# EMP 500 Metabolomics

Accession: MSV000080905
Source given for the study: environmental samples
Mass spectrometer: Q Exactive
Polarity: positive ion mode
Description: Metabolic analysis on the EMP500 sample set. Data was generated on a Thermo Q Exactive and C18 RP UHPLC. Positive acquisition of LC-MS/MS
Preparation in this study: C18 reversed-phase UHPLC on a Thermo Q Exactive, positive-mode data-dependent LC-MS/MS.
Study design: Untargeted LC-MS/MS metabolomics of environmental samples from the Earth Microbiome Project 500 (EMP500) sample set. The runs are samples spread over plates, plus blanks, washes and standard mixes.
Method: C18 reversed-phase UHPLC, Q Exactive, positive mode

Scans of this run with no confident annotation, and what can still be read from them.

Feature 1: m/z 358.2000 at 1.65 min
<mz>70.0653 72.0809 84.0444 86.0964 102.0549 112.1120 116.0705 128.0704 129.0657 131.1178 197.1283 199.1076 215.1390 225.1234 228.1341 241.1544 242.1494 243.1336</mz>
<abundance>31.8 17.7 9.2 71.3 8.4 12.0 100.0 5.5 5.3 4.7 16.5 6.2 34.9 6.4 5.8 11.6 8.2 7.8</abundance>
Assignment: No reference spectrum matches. Formula: undetermined. By mass alone: 129.0657 C5H9N2O2+, 116.0705 C5H10NO2+, 112.1120 C7H14N+, 102.0549 C4H8NO2+, 86.0964 C5H12N+, 84.0444 C4H6NO+, 72.0809 C4H10N+, 70.0653 C4H8N+. Commonly read as 86.0964 (leucine or isoleucine immonium), 70.0653 (proline immonium), though other structures fit.

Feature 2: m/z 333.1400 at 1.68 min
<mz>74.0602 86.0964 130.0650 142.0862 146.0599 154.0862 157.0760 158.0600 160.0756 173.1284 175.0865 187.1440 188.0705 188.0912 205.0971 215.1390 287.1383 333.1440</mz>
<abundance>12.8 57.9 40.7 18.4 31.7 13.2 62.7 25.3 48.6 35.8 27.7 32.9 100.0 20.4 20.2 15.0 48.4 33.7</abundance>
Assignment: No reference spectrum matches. Formula: undetermined. By mass alone: 173.1284 C8H17N2O2+, 157.0760 C10H9N2+, 142.0862 C7H12NO2+, 130.0650 C9H8N+, 86.0964 C5H12N+, 74.0602 C3H8NO+. Commonly read as 130.0650 (indole methylene), 86.0964 (leucine or isoleucine immonium), though other structures fit.

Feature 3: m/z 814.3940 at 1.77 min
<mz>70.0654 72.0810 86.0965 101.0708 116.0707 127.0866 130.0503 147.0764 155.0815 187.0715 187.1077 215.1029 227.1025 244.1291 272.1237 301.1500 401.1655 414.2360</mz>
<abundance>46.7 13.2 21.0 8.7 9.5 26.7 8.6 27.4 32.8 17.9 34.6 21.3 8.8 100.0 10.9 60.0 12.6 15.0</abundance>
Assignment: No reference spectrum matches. Formula: undetermined. By mass alone: 155.0815 C7H11N2O2+, 147.0764 C5H11N2O3+, 130.0503 C5H8NO3+, 127.0866 C6H11N2O+, 116.0707 C5H10NO2+, 101.0708 C4H9N2O+, 86.0965 C5H12N+, 72.0810 C4H10N+, 70.0654 C4H8N+. Commonly read as 86.0965 (leucine or isoleucine immonium), 70.0654 (proline immonium), though other structures fit.

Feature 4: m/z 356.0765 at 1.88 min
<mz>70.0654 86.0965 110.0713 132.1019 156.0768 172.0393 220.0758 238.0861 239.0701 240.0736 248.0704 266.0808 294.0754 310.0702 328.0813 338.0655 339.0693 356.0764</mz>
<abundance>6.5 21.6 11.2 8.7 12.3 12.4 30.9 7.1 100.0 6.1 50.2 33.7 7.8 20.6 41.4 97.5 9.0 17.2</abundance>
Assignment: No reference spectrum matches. Tentative formulas, best first: C18H14NO7+ (86% of fragment height). The first would be C18H13NO7 as [M+H]+. Under C18H14NO7+: fragments: 338.0655 C18H12NO6+, 328.0813 C17H14NO6+, 310.0702 C17H12NO5+, 294.0754 C17H12NO4+, 266.0808 C16H12NO3+, 248.0704 C16H10NO2+, 239.0701 C15H11O3+, 238.0861 C15H12NO2+, 220.0758 C15H10NO+, 172.0393 C10H6NO2+. Mass differences fit H2O to 338.0655, CO to 328.0813.

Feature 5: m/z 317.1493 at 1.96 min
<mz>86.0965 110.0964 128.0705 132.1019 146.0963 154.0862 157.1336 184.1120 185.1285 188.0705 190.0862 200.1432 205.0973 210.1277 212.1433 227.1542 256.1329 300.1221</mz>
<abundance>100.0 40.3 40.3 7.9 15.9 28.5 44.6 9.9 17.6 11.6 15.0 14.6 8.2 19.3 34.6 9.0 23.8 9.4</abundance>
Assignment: Best ion formula, uncertain: C17H21N2O4+. Estimated probability 0.53.
Fragment ions: 86.0965 C5H12N+ | 110.0964 C7H12N+ | 128.0705 C6H10NO2+ | 132.1019 C6H14NO2+ | 146.0963 C10H12N+ | 154.0862 C8H12NO2+ | 184.1120 C13H14N+ | 185.1285 C9H17N2O2+ | 188.0705 C11H10NO2+ | 190.0862 C11H12NO2+ | 200.1432 C14H18N+ | 205.0973 C11H13N2O2+ | 210.1277 C15H16N+ | 212.1433 C15H18N+ | 227.1542 C15H19N2+ | 256.1329 C16H18NO2+ | 300.1221 C17H18NO4+

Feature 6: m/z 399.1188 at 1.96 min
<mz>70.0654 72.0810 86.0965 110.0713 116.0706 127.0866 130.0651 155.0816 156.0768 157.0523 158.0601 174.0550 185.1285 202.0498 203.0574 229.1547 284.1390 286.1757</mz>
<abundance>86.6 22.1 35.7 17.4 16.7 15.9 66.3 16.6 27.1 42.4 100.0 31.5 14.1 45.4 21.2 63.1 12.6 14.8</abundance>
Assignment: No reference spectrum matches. Formula: undetermined. By mass alone: 155.0816 C7H11N2O2+, 130.0651 C9H8N+, 127.0866 C6H11N2O+, 116.0706 C5H10NO2+, 110.0713 C5H8N3+, 86.0965 C5H12N+, 72.0810 C4H10N+, 70.0654 C4H8N+. Commonly read as 130.0651 (indole methylene), 110.0713 (histidine immonium), 86.0965 (leucine or isoleucine immonium), though other structures fit.

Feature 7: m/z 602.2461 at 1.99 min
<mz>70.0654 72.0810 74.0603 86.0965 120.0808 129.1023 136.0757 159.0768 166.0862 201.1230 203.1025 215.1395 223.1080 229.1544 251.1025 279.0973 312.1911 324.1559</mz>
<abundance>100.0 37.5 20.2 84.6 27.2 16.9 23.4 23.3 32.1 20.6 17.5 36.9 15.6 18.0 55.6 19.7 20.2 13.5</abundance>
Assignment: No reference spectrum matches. Formula: undetermined. By mass alone: 136.0757 C8H10NO+, 129.1023 C6H13N2O+, 120.0808 C8H10N+, 86.0965 C5H12N+, 74.0603 C3H8NO+, 72.0810 C4H10N+, 70.0654 C4H8N+. Commonly read as 136.0757 (tyrosine immonium), 120.0808 (phenylalanine immonium), 86.0965 (leucine or isoleucine immonium), though other structures fit.

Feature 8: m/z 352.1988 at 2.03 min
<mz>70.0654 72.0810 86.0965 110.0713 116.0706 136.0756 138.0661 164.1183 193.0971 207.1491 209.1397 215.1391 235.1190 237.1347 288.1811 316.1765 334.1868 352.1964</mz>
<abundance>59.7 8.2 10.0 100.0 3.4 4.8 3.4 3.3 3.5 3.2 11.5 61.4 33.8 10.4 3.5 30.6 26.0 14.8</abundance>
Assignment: [M+H]+ of C16H25N5O4; a weak lead is CC(C)C(NC(=O)C1CCCN1C(=O)C(N)Cc1cnc[nH]1)C(=O)O or something close to it. Estimated probability 0.51.
Fragment ions: 70.0654 C4H8N+ | 72.0810 C4H10N+ | 86.0965 C5H12N+ | 110.0713 C5H8N3+ | 136.0756 C8H10NO+ | 209.1397 C10H17N4O+ | 215.1391 C10H19N2O3+ | 235.1190 C11H15N4O2+ | 237.1347 C11H17N4O2+ | 316.1765 C16H22N5O2+ | 334.1868 C16H24N5O3+ | 352.1964 C16H26N5O4+ (precursor)
Possible structures for C16H25N5O4 [M+H]+ (probability): CC(C)C(NC(=O)C1CCCN1C(=O)C(N)Cc1cnc[nH]1)C(=O)O (35%) | CC(C)C(NC(=O)C(Cc1cnc[nH]1)NC(=O)C1CCCN1)C(=O)O (8%) | something else (57%)

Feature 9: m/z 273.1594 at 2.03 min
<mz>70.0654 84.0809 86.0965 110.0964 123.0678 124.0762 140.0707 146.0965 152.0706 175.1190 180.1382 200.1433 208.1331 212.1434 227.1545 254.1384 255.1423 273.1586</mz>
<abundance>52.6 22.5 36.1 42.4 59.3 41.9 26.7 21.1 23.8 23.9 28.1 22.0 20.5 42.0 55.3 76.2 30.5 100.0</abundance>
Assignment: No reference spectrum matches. Formula: undetermined. Mass differences fit CH2O2 to 227.1545. By mass alone: 152.0706 C8H10NO2+, 146.0965 C10H12N+, 140.0707 C7H10NO2+, 124.0762 C7H10NO+, 110.0964 C7H12N+, 86.0965 C5H12N+, 84.0809 C5H10N+, 70.0654 C4H8N+. Commonly read as 86.0965 (leucine or isoleucine immonium), 84.0809 (lysine or pipecolate immonium), 70.0654 (proline immonium), though other structures fit.

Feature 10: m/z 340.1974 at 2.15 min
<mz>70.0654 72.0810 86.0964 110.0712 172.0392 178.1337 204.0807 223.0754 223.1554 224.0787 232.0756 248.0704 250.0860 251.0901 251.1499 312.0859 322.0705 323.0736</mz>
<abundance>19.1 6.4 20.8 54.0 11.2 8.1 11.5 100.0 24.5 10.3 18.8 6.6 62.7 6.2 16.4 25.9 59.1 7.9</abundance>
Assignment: Best ion formula, uncertain: C14H30NO8+. A better scan would help confirm this. Much of the strong signal is not assigned to this ion.

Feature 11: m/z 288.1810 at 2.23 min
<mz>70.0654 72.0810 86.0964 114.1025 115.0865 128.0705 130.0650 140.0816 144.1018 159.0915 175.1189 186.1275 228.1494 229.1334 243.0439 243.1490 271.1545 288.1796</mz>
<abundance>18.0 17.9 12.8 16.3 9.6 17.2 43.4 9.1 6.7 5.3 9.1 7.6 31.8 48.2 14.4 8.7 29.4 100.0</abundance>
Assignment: C14H26NO5+; most likely C14H25NO5 as [M+H]+. No structure assigned. A better scan would help confirm this. Estimated probability 0.71.
Fragment ions: 70.0654 C4H8N+ | 72.0810 C4H10N+ | 86.0964 C5H12N+ | 128.0705 C6H10NO2+ | 130.0650 C9H8N+ | 144.1018 C7H14NO2+ | 186.1275 C13H16N+ | 271.1545 C14H23O5+ | 288.1796 C14H26NO5+ (precursor)
Possible structures for C14H25NO5 [M+H]+ (probability): COC(C(C)C(=O)O)C1CCCN1C(=O)OC(C)(C)C (24%) | CC(C)(C)OC(=O)COCN1CCCC1CCC(=O)O (5%) | something else (71%)

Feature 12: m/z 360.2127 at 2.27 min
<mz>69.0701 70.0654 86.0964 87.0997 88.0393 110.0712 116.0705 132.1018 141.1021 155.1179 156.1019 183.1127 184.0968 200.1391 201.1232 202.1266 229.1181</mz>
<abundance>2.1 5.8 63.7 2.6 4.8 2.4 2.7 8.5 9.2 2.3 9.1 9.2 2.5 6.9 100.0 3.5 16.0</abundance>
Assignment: [M+H]+ of C16H29N3O6; a weak lead is Asp-Leu-Ile, CCC(C)C(NC(=O)C(CC(C)C)NC(=O)C(N)CC(=O)O)C(=O)O or something close to it. Estimated probability 0.51.
Fragment ions: 70.0654 C4H8N+ | 86.0964 C5H12N+ | 88.0393 C3H6NO2+ | 132.1018 C6H14NO2+ | 141.1021 C7H13N2O+ | 156.1019 C8H14NO2+ | 183.1127 C9H15N2O2+ | 200.1391 C9H18N3O2+ | 201.1232 C9H17N2O3+ | 229.1181 C10H17N2O4+
Possible structures for C16H29N3O6 [M+H]+ (probability): Asp-Ile-Ile, CCC(C)C(NC(=O)C(NC(=O)C(N)CC(=O)O)C(C)CC)C(=O)O (11%) | Asp-Leu-Ile, CCC(C)C(NC(=O)C(CC(C)C)NC(=O)C(N)CC(=O)O)C(=O)O (8%) | Asp-Leu-Leu, CC(C)CC(NC(=O)C(CC(C)C)NC(=O)C(N)CC(=O)O)C(=O)O (7%) | Asp-Ile-Leu, CCC(C)C(NC(=O)C(N)CC(=O)O)C(=O)NC(CC(C)C)C(=O)O (7%) | something else (67%)

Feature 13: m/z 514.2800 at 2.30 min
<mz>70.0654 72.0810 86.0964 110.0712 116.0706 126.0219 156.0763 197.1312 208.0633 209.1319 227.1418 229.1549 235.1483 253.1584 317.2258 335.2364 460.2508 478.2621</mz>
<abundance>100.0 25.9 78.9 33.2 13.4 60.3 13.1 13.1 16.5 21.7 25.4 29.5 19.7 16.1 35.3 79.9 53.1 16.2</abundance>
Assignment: C26H44NO7S+; most likely C26H43NO7S as [M+H]+. No structure assigned. Likely class: Steroids and steroid derivatives. Estimated probability 0.90.
Fragment ions: 70.0654 C4H8N+ | 72.0810 C4H10N+ | 86.0964 C5H12N+ | 116.0706 C5H10NO2+ | 126.0219 C2H8NO3S+ | 208.0633 C7H14NO4S+ | 209.1319 C16H17+ | 235.1483 C18H19+ | 253.1584 C18H21O+ | 317.2258 C24H29+ | 335.2364 C24H31O+ | 460.2508 C26H38NO4S+ | 478.2621 C26H40NO5S+
Possible structures for C26H43NO7S [M+H]+ (probability): 7-oxo-taurodeoxycholate, CC(CCC(=O)NCCS(=O)(=O)O)C1CCC2C3C(=O)CC4CC(O)CCC4(C)C3CC(O)C12C (18%) | CC(CCC(=O)NCCS(=O)(=O)O)C1CCC2C3C(=O)C(O)C4CC(O)CCC4(C)C3CCC12C (in silico) (4%) | CC(CCC(=O)NCCS(=O)(=O)O)C1CC(O)C2=C3CCC4CC(O)CCC4(C)C3CC(O)C21C (in silico) (3%) | something else (75%)

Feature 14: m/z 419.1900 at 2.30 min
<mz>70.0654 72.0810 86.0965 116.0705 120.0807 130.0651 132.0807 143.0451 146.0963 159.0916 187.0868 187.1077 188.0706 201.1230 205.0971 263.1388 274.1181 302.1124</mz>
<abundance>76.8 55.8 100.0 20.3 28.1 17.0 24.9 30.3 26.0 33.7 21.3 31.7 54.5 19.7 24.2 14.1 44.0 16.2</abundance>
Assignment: [M+H]+ of C20H26N4O6; a weak lead is CC(C)C(NC(=O)C(Cc1c[nH]c2ccccc12)NC(=O)C(N)CC(=O)O)C(=O)O or something close to it. Likely class: Polypeptides. Estimated probability 0.57.
Fragment ions: 70.0654 C4H8N+ | 72.0810 C4H10N+ | 86.0965 C5H12N+ | 116.0705 C5H10NO2+ | 120.0807 C8H10N+ | 130.0651 C9H8N+ | 132.0807 C9H10N+ | 143.0451 C5H7N2O3+ | 146.0963 C10H12N+ | 159.0916 C10H11N2+ | 187.0868 C11H11N2O+ | 187.1077 C8H15N2O3+ | 188.0706 C11H10NO2+ | 201.1230 C9H17N2O3+ | 205.0971 C11H13N2O2+ | 263.1388 C14H19N2O3+ | 274.1181 C14H16N3O3+ | 302.1124 C15H16N3O4+
Possible structures for C20H26N4O6 [M+H]+ (probability): CC(C)C(NC(=O)C(Cc1c[nH]c2ccccc12)NC(=O)C(N)CC(=O)O)C(=O)O (57%) | something else (43%)

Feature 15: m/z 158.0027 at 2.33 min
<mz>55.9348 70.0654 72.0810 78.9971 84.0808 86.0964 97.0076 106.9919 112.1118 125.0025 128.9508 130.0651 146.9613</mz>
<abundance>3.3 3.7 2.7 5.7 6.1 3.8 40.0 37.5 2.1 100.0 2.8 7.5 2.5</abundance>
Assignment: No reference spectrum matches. Formula: undetermined.

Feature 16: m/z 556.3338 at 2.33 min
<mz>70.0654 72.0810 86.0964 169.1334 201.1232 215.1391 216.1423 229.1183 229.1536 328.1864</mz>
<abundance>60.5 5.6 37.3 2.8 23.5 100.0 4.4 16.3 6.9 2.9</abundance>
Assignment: Best ion formula, uncertain: C26H46N5O8+. Estimated probability 0.74.
Fragment ions: 70.0654 C4H8N+ | 72.0810 C4H10N+ | 86.0964 C5H12N+ | 201.1232 C9H17N2O3+ | 215.1391 C10H19N2O3+ | 229.1183 C10H17N2O4+

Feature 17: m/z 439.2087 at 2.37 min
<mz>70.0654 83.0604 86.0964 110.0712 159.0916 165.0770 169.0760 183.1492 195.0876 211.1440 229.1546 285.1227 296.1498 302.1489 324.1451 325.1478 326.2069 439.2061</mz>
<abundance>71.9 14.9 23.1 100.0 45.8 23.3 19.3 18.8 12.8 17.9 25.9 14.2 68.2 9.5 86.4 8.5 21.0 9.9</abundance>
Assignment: [M+H]+ of C22H26N6O4; a weak lead is NC(Cc1cnc[nH]1)C(=O)NC(Cc1c[nH]c2ccccc12)C(=O)N1CCCC1C(=O)O or something close to it. Likely class: Carboxylic acids and derivatives. Estimated probability 0.52.
Fragment ions: 70.0654 C4H8N+ | 83.0604 C4H7N2+ | 86.0964 C5H12N+ | 110.0712 C5H8N3+ | 159.0916 C10H11N2+ | 165.0770 C7H9N4O+ | 169.0760 C11H9N2+ | 183.1492 C10H19N2O+ | 195.0876 C8H11N4O2+ | 211.1440 C11H19N2O2+ | 229.1546 C11H21N2O3+ | 285.1227 C16H17N2O3+ | 296.1498 C16H18N5O+ | 302.1489 C16H20N3O3+ | 324.1451 C17H18N5O2+ | 439.2061 C22H27N6O4+ (precursor)
Possible structures for C22H26N6O4 [M+H]+ (probability): NC(Cc1cnc[nH]1)C(=O)NC(Cc1c[nH]c2ccccc12)C(=O)N1CCCC1C(=O)O (43%) | NC(Cc1c[nH]c2ccccc12)C(=O)NC(Cc1cnc[nH]1)C(=O)N1CCCC1C(=O)O (5%) | something else (52%)

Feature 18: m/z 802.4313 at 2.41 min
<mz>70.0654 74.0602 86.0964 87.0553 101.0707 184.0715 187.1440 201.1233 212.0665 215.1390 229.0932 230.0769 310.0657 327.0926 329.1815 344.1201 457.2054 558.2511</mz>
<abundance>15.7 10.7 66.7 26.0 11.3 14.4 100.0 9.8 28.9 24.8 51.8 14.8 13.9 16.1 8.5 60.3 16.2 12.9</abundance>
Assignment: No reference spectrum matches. Formula: undetermined. By mass alone: 101.0707 C4H9N2O+, 87.0553 C3H7N2O+, 86.0964 C5H12N+, 74.0602 C3H8NO+, 70.0654 C4H8N+. Commonly read as 70.0654 (proline immonium), though other structures fit.

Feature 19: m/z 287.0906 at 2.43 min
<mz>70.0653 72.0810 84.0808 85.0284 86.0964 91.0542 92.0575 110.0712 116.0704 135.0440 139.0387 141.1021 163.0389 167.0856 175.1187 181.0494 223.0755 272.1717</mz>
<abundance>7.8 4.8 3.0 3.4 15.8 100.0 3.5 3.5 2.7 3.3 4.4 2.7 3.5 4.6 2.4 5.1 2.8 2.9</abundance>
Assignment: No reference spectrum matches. Formula: undetermined. By mass alone: 91.0542 C7H7+, 86.0964 C5H12N+, 70.0653 C4H8N+. Commonly read as 91.0542 (benzyl or tropylium), 86.0964 (leucine or isoleucine immonium), though other structures fit.

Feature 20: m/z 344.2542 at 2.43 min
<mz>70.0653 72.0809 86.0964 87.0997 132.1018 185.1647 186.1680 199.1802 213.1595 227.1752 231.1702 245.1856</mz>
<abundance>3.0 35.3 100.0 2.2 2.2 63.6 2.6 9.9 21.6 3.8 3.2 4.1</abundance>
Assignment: [M+H]+ of C17H33N3O4; a weak lead is Val-Leu-Ile, CCC(C)C(NC(=O)C(CC(C)C)NC(=O)C(N)C(C)C)C(=O)O or something close to it. Likely class: Polypeptides. Estimated probability 0.52.
Fragment ions: 72.0809 C4H10N+ | 86.0964 C5H12N+ | 185.1647 C10H21N2O+ | 199.1802 C11H23N2O+ | 213.1595 C11H21N2O2+ | 245.1856 C12H25N2O3+
Possible structures for C17H33N3O4 [M+H]+ (probability): Val-Ile-Ile, CCC(C)C(NC(=O)C(NC(=O)C(N)C(C)C)C(C)CC)C(=O)O (6%) | Val-Ile-Leu, CCC(C)C(NC(=O)C(N)C(C)C)C(=O)NC(CC(C)C)C(=O)O (4%) | Val-Leu-Ile, CCC(C)C(NC(=O)C(CC(C)C)NC(=O)C(N)C(C)C)C(=O)O (3%) | something else (87%)

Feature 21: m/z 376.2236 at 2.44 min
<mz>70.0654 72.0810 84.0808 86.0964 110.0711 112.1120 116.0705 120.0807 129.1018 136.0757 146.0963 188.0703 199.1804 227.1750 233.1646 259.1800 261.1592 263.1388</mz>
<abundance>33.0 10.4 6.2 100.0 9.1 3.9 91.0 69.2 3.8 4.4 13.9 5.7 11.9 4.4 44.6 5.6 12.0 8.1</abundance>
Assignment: [M+H]+ of C20H29N3O4; a weak lead is Leu-Phe-Pro, CC(C)CC(N)C(=O)NC(Cc1ccccc1)C(=O)N1CCCC1C(=O)O or something close to it. Estimated probability 0.52.
Fragment ions: 70.0654 C4H8N+ | 72.0810 C4H10N+ | 84.0808 C5H10N+ | 86.0964 C5H12N+ | 110.0711 C5H8N3+ | 116.0705 C5H10NO2+ | 120.0807 C8H10N+ | 136.0757 C8H10NO+ | 146.0963 C10H12N+ | 188.0703 C11H10NO2+ | 199.1804 C11H23N2O+ | 227.1750 C12H23N2O2+ | 233.1646 C14H21N2O+ | 259.1800 C16H23N2O+ | 261.1592 C15H21N2O2+ | 263.1388 C14H19N2O3+
Possible structures for C20H29N3O4 [M+H]+ (probability): Leu-Phe-Pro, CC(C)CC(N)C(=O)NC(Cc1ccccc1)C(=O)N1CCCC1C(=O)O (25%) | Ile-Phe-Pro, CCC(C)C(N)C(=O)NC(Cc1ccccc1)C(=O)N1CCCC1C(=O)O (9%) | Phe-Leu-Pro, CC(C)CC(NC(=O)C(N)Cc1ccccc1)C(=O)N1CCCC1C(=O)O (4%) | Phe-Ile-Pro, CCC(C)C(NC(=O)C(N)Cc1ccccc1)C(=O)N1CCCC1C(=O)O (4%) | something else (58%)

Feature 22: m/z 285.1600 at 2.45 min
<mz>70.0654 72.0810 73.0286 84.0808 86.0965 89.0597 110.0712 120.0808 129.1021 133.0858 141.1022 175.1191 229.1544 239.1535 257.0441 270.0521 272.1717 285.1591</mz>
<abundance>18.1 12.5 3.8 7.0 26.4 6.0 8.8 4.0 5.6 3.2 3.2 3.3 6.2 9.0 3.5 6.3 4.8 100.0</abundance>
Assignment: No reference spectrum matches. Formula: undetermined. By mass alone: 141.1022 C7H13N2O+, 120.0808 C8H10N+, 110.0712 C5H8N3+, 89.0597 C4H9O2+, 86.0965 C5H12N+, 84.0808 C5H10N+, 73.0286 C3H5O2+, 72.0810 C4H10N+, 70.0654 C4H8N+. Commonly read as 120.0808 (phenylalanine immonium), 110.0712 (histidine immonium), 89.0597 (polyethylene glycol unit), though other structures fit.

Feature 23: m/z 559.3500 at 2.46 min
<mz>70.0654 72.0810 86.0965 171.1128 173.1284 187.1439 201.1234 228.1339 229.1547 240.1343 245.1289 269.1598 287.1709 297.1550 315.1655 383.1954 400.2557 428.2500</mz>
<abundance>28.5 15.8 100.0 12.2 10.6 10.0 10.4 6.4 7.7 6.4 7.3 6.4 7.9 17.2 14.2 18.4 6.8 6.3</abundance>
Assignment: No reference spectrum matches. Formula: undetermined. By mass alone: 173.1284 C8H17N2O2+, 171.1128 C8H15N2O2+, 86.0965 C5H12N+, 72.0810 C4H10N+, 70.0654 C4H8N+. Commonly read as 86.0965 (leucine or isoleucine immonium), 70.0654 (proline immonium), though other structures fit.

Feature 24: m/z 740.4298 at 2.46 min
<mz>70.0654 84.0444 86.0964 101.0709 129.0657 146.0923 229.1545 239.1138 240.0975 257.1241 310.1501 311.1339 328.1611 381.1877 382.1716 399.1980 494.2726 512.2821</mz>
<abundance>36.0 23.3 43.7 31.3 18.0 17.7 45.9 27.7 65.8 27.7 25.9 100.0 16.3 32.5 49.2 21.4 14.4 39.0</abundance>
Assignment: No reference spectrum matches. Formula: undetermined. By mass alone: 146.0923 C5H12N3O2+, 129.0657 C5H9N2O2+, 101.0709 C4H9N2O+, 86.0964 C5H12N+, 84.0444 C4H6NO+, 70.0654 C4H8N+. Commonly read as 86.0964 (leucine or isoleucine immonium), 84.0444 (glutamate or glutamine fragment), 70.0654 (proline immonium), though other structures fit.

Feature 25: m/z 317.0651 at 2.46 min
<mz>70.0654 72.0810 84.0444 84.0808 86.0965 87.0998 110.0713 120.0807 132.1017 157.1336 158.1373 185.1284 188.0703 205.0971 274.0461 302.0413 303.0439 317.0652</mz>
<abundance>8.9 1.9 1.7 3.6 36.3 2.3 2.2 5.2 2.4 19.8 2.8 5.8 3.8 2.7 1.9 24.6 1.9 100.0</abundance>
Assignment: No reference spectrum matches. Formula: undetermined. By mass alone: 110.0713 C5H8N3+, 86.0965 C5H12N+, 84.0808 C5H10N+, 72.0810 C4H10N+, 70.0654 C4H8N+. Commonly read as 86.0965 (leucine or isoleucine immonium), 70.0654 (proline immonium), though other structures fit.
